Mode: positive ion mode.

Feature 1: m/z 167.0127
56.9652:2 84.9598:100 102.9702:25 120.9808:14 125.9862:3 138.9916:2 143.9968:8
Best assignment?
Reads as inorganic or metal-containing ion. Retention time: 4.3 min.

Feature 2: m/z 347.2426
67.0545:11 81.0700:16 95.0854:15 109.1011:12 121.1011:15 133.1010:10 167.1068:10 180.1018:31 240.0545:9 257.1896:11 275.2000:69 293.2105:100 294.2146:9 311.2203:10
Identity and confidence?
Ion C18H35O6+, likely [M+H]+ of C18H34O6; structure open. Retention time: 4.3 min.
Assigned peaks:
67.0545 C5H7+
81.0700 C6H9+
95.0854 C7H11+
109.1011 C8H13+
121.1011 C9H13+
133.1010 C10H13+
167.1068 C10H15O2+
257.1896 C18H25O+
275.2000 C18H27O2+
293.2105 C18H29O3+
311.2203 C18H31O4+
Possible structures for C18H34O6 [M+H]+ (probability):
Phloionic acid, O=C(O)CCCCCCCC(O)C(O)CCCCCCCC(=O)O (30%)
other (70%)

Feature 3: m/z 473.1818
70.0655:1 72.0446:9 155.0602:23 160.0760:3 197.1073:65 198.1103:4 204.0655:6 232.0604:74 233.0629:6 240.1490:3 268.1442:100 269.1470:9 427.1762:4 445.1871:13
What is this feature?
Ion formula probably C26H25N4O5+. This ion alone may not settle the call. Retention time: 4.3 min.
Assigned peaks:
72.0446 C3H6NO+
155.0602 C10H7N2+
197.1073 C13H13N2+
204.0655 C11H10NO3+
232.0604 C12H10NO4+
268.1442 C16H18N3O+
445.1871 C25H25N4O4+

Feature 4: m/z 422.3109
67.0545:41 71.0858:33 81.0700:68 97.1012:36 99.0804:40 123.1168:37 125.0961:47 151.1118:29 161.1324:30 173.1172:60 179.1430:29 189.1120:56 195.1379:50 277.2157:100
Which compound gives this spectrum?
Probably MG 18:1;O3, C21H40O7, as [M+NH4]+. Retention time: 4.3 min.
Assigned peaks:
67.0545 C5H7+
71.0858 C5H11+
81.0700 C6H9+
97.1012 C7H13+
99.0804 C6H11O+
123.1168 C9H15+
125.0961 C8H13O+
151.1118 C10H15O+
161.1324 C12H17+
173.1172 C9H17O3+
179.1430 C12H19O+
189.1120 C9H17O4+
195.1379 C12H19O2+
277.2157 C18H29O2+

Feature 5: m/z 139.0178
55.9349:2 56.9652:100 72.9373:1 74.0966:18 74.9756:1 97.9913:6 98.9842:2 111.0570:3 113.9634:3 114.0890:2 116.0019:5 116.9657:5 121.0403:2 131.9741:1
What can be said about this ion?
Reads as inorganic or metal-containing ion. Retention time: 4.3 min.

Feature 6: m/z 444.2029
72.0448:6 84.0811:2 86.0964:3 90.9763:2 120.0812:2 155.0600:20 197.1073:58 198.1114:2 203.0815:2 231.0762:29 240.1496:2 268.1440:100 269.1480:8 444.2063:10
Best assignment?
Fragments with one fitting formula: 72.0448 C3H6NO+. Retention time: 4.4 min.

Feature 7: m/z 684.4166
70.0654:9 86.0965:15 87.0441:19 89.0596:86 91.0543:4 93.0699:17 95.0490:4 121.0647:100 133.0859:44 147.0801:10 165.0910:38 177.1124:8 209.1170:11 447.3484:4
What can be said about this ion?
Tentatively OCCOCCOCCOCCOCCOCCOCCOCCOCCOCCOCCOCCOCCOc1ccccc1 (C32H58O14, [M+NH4]+). Retention time: 4.4 min.
Assigned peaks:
87.0441 C4H7O2+
89.0596 C4H9O2+
91.0543 C7H7+
93.0699 C7H9+
121.0647 C8H9O+
133.0859 C6H13O3+
147.0801 C10H11O+
165.0910 C10H13O2+
177.1124 C8H17O4+
209.1170 C12H17O3+
Possible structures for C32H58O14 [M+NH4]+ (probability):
OCCOCCOCCOCCOCCOCCOCCOCCOCCOCCOCCOCCOCCOc1ccccc1 (60%)
other (40%)

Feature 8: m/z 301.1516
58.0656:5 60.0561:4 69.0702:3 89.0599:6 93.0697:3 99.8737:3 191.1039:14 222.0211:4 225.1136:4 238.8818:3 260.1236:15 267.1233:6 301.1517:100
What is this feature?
Fragments with one fitting formula: 93.0697 C7H9+, 89.0599 C4H9O2+, 69.0702 C5H9+, 58.0656 C3H8N+. Possible markers: 89.0599 (polyethylene glycol unit). Retention time: 4.4 min.

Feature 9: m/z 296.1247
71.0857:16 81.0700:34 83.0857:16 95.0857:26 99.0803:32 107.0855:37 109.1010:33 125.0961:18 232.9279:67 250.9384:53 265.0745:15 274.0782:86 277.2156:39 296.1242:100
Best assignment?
Ion formula probably C16H19NNaO3+. This ion alone may not settle the call. Retention time: 4.4 min.

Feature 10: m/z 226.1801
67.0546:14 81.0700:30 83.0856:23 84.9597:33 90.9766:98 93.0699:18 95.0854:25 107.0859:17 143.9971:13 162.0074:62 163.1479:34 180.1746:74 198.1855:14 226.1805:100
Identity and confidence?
Ion formula probably C13H24NO2+. Retention time: 4.4 min.
Assigned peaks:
67.0546 C5H7+
81.0700 C6H9+
83.0856 C6H11+
93.0699 C7H9+
95.0854 C7H11+
107.0859 C8H11+
163.1479 C12H19+
180.1746 C12H22N+
198.1855 C12H24NO+
226.1805 C13H24NO2+ (precursor)

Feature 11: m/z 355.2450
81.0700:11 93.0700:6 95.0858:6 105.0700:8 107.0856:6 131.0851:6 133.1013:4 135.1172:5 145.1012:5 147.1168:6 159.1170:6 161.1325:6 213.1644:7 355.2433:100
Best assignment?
Candidate ion formulas, none certain: C18H36NaO5+ (93% of fragment height). Fragments with one fitting formula: 161.1325 C12H17+, 159.1170 C12H15+, 147.1168 C11H15+, 145.1012 C11H13+, 135.1172 C10H15+, 133.1013 C10H13+, 131.0851 C10H11+, 107.0856 C8H11+, 105.0700 C8H9+, 95.0858 C7H11+, 93.0700 C7H9+, 81.0700 C6H9+. Retention time: 4.4 min.

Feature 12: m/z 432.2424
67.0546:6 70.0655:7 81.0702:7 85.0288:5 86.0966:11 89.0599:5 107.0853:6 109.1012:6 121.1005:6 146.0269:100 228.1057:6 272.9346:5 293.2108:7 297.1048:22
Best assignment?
Ion C21H38NO6S+, likely [M+H]+ of C21H37NO6S; structure open. This scan alone may not settle the call. Retention time: 4.4 min.
Assigned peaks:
67.0546 C5H7+
70.0655 C4H8N+
81.0702 C6H9+
85.0288 C4H5O2+
86.0966 C5H12N+
107.0853 C8H11+
109.1012 C8H13+
121.1005 C9H13+
146.0269 C5H8NO2S+
228.1057 C11H18NO2S+
293.2108 C18H29O3+

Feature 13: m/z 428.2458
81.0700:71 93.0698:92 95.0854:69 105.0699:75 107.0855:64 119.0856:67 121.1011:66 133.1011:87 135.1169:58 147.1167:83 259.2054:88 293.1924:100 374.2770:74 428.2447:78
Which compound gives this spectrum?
Candidate ion formulas, none certain: C22H38NO5S+ (91% of fragment height). Assuming C22H38NO5S+: main product ions: 293.1924 C18H29OS+, 259.2054 C18H27O+, 147.1167 C11H15+, 135.1169 C10H15+, 133.1011 C10H13+, 121.1011 C9H13+, 119.0856 C9H11+, 107.0855 C8H11+, 105.0699 C8H9+, 95.0854 C7H11+, 93.0698 C7H9+, 81.0700 C6H9+. Retention time: 4.4 min.

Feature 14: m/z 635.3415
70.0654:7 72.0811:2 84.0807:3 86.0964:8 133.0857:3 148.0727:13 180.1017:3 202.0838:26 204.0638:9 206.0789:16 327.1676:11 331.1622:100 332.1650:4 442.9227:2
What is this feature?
Ion formula probably C33H48N4NaO7+. This ion alone may not settle the call. Retention time: 4.4 min.
Assigned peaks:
70.0654 C4H8N+
86.0964 C5H12N+
202.0838 C10H13NNaO2+
204.0638 C9H11NNaO3+
206.0789 C9H13NNaO3+

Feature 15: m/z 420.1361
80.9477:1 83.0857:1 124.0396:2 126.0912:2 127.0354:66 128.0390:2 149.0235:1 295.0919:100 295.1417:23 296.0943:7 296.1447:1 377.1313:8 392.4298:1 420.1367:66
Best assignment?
Likely Dolutegravir, CC1CCOC2Cn3cc(C(=O)NCc4ccc(F)cc4F)c(=O)c(O)c3C(=O)N12 (C20H19F2N3O5, [M+H]+). Retention time: 4.5 min.
Assigned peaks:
377.1313 C19H19F2N2O4+
420.1367 C20H20F2N3O5+ (precursor)
Possible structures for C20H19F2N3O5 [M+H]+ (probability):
Dolutegravir, CC1CCOC2Cn3cc(C(=O)NCc4ccc(F)cc4F)c(=O)c(O)c3C(=O)N12 (86%)
COc1c2n(cc(C(=O)NCc3ccc(F)cc3F)c1=O)CC1OCC(C)N1C2=O (5%)
other (9%)

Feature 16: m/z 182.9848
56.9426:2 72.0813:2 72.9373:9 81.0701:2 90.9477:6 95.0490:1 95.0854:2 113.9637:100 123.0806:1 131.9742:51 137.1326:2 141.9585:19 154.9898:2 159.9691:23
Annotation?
Reads as inorganic or metal-containing ion. Retention time: 4.5 min.

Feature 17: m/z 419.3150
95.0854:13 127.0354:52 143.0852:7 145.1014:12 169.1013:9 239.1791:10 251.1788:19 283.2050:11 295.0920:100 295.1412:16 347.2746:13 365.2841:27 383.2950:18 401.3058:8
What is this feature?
Ion formula probably C26H43O4+. Some main peaks are unassigned, so the spectrum may be mixed. Retention time: 4.5 min.

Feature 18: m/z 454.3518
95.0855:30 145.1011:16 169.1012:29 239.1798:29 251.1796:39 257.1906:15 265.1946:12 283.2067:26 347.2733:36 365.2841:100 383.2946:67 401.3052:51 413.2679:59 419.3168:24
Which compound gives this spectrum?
Ion C26H48NO5+, likely [M+NH4]+ of C26H44O5; structure open. Class: Steroids and steroid derivatives. Retention time: 4.5 min.
Assigned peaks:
95.0855 C7H11+
145.1011 C11H13+
169.1012 C13H13+
239.1798 C18H23+
365.2841 C26H37O+
383.2946 C26H39O2+
401.3052 C26H41O3+
419.3168 C26H43O4+

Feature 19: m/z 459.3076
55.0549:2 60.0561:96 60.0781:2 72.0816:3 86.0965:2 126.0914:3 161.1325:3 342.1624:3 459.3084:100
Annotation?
Ion C26H44NaO5+, likely [M+Na]+ of C26H44O5; structure open. This ion alone may not settle the call. Retention time: 4.5 min.

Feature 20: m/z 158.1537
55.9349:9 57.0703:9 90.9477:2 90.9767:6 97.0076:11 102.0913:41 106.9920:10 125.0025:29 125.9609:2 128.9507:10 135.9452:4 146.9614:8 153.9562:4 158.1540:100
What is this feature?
Composition C9H20NO+; not identified further. Retention time: 4.6 min.

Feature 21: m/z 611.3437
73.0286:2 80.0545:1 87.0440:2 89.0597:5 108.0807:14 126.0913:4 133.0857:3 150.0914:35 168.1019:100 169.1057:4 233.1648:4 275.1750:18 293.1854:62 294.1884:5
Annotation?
Ion formula probably C33H47N4O7+. This scan alone may not settle the call. Retention time: 4.6 min.
Assigned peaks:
108.0807 C7H10N+
150.0914 C9H12NO+
168.1019 C9H14NO2+
275.1750 C16H23N2O2+
293.1854 C16H25N2O3+

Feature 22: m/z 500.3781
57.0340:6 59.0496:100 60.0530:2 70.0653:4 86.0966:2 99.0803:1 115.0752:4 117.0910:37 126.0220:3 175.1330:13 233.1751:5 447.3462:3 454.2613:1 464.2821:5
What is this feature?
Likely PPG (8), CC(O)COC(C)COC(C)COC(C)COC(C)COC(C)COC(C)COC(C)CO (C24H50O9, [M+NH4]+). Class: Organooxygen compounds. Retention time: 4.6 min.
Assigned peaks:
57.0340 C3H5O+
59.0496 C3H7O+
115.0752 C6H11O2+
117.0910 C6H13O2+
175.1330 C9H19O3+
233.1751 C12H25O4+
Possible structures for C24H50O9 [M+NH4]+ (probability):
PPG (8), CC(O)COC(C)COC(C)COC(C)COC(C)COC(C)COC(C)COC(C)CO (72%)
CC(O)COC(C)COC(C)COC(C)COCC(C)OCC(C)OCC(C)OCC(C)O (6%)
other (22%)

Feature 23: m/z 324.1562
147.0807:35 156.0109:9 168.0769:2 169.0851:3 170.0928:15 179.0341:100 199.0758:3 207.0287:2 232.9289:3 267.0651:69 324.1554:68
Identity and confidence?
Ion C18H23NNaO3+, likely [M+Na]+ of C18H23NO3; structure open. This ion alone may not settle the call. Retention time: 4.6 min.
Assigned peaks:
147.0807 C10H11O+
179.0341 C10H6NNaO+•
324.1554 C18H23NNaO3+ (precursor)

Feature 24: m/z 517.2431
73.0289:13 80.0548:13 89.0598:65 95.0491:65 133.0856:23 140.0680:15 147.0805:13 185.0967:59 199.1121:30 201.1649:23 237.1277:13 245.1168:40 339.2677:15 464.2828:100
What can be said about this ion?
Fragments with one fitting formula: 95.0491 C6H7O+, 89.0598 C4H9O2+, 73.0289 C3H5O2+. Possible markers: 89.0598 (polyethylene glycol unit). Retention time: 4.6 min.

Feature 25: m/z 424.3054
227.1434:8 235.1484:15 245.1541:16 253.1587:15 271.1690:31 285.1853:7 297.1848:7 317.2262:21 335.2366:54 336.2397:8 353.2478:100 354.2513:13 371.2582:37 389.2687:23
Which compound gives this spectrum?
Tentatively 7-Ketodeoxycholic acid, CC(CCC(=O)O)C1CCC2C3C(=O)CC4CC(O)CCC4(C)C3CC(O)C12C (C24H38O5, [M+NH4]+). Class: Steroids and steroid derivatives. Retention time: 4.6 min.
Assigned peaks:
227.1434 C16H19O+
335.2366 C24H31O+
353.2478 C24H33O2+
371.2582 C24H35O3+
389.2687 C24H37O4+
Possible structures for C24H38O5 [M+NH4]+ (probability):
7-Ketodeoxycholic acid, CC(CCC(=O)O)C1CCC2C3C(=O)CC4CC(O)CCC4(C)C3CC(O)C12C (67%)
other (33%)

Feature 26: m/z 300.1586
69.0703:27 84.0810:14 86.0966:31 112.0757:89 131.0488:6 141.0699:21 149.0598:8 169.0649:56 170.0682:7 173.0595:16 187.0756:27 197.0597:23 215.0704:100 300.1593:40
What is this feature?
Tentatively O=C(C=CC=CC=Cc1ccc(O)c(O)c1)N1CCCCC1 (C18H21NO3, [M+H]+). Retention time: 4.6 min.
Assigned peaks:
69.0703 C5H9+
84.0810 C5H10N+
86.0966 C5H12N+
112.0757 C6H10NO+
131.0488 C9H7O+
141.0699 C11H9+
149.0598 C9H9O2+
169.0649 C12H9O+
173.0595 C11H9O2+
187.0756 C12H11O2+
197.0597 C13H9O2+
215.0704 C13H11O3+
300.1593 C18H22NO3+ (precursor)
Possible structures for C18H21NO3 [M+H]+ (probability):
O=C(C=CC=CC=Cc1ccc(O)c(O)c1)N1CCCCC1 (56%)
other (44%)

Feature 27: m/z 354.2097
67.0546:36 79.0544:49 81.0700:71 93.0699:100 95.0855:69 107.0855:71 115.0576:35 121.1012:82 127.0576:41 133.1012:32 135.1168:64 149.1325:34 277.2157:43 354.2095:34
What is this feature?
Ion formula probably C19H32NO3S+. Retention time: 4.7 min.
Assigned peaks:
67.0546 C5H7+
79.0544 C6H7+
81.0700 C6H9+
93.0699 C7H9+
95.0855 C7H11+
107.0855 C8H11+
115.0576 C6H11S+
121.1012 C9H13+
127.0576 C7H11S+
133.1012 C10H13+
135.1168 C10H15+
149.1325 C11H17+
277.2157 C18H29O2+
354.2095 C19H32NO3S+ (precursor)

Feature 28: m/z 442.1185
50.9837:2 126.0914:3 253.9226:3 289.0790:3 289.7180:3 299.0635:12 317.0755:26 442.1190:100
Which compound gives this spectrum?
Likely Dolutegravir, CC1CCOC2Cn3cc(C(=O)NCc4ccc(F)cc4F)c(=O)c(O)c3C(=O)N12 (C20H19F2N3O5, [M+Na]+). Retention time: 4.7 min.
Assigned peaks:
50.9837 CNaO+
126.0914 C7H12NO+
317.0755 C19H12F2NaO+
442.1190 C20H19F2N3NaO5+ (precursor)
Possible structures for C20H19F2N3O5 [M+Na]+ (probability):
Dolutegravir, CC1CCOC2Cn3cc(C(=O)NCc4ccc(F)cc4F)c(=O)c(O)c3C(=O)N12 (71%)
CC1CCOC2Cn3cc(C(=O)NCc4c(F)cccc4F)c(=O)c(O)c3C(=O)N12 (5%)
other (24%)

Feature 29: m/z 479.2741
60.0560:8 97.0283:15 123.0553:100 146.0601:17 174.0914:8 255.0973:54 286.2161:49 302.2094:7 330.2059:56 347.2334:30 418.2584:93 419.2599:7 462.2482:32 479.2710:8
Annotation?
Ion formula probably C25H39N2O7+. Retention time: 4.7 min.
Assigned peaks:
97.0283 C5H5O2+
123.0553 C6H7N2O+
146.0601 C9H8NO+
174.0914 C11H12NO+
255.0973 C11H15N2O5+
286.2161 C19H28NO+
330.2059 C20H28NO3+
347.2334 C20H31N2O3+
418.2584 C24H36NO5+
462.2482 C25H36NO7+
479.2710 C25H39N2O7+ (precursor)

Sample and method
Species: Homo sapiens
MS platform: Q Exactive
Preparation in this study: Fecal samples (200 mg in 1 ml) extracted and analysed by C18 reversed-phase UHPLC on a Thermo Q Exactive in positive mode.
Material: stool
Treatment: stored dry (no buffer)
Method: C18 RP UHPLC positive, Q Exactive
Data set: Neurogerm Core buffer-stored samples.
Keywords: GNPS, Metabolomics, Stool, Feces, Buffered, Optimization
Accession: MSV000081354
